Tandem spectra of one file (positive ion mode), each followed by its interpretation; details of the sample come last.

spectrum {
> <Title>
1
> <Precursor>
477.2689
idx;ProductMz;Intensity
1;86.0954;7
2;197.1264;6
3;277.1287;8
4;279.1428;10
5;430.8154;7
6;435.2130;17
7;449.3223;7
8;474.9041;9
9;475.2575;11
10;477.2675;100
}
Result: By mass alone: 86.0954 C5H12N+. Commonly read as 86.0954 (leucine or isoleucine immonium), though other structures fit. Formula: undetermined. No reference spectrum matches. RT 205 s.

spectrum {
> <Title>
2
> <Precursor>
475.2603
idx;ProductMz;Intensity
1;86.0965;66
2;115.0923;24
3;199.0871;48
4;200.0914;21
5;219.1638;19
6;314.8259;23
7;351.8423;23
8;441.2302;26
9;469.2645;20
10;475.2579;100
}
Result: By mass alone: 86.0965 C5H12N+. Commonly read as 86.0965 (leucine or isoleucine immonium), though other structures fit. Formula: undetermined. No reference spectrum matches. RT 213 s.

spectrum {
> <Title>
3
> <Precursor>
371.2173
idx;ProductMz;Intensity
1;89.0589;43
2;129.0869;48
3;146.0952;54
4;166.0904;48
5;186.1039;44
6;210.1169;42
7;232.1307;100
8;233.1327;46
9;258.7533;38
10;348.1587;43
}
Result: By mass alone: 89.0589 C4H9O2+. Commonly read as 89.0589 (polyethylene glycol unit), though other structures fit. Formula: undetermined. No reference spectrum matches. RT 228 s.

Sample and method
Organism or sample type: Homo sapiens
Mass spectrometer: maXis
Method: C18 reverse phase, ESI positive, maXis
Material: hand skin swab
Clinical group: healthy
Extract: ethanol-water (1:1)
Study: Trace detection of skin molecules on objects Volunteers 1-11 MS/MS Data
Tags: proteomics
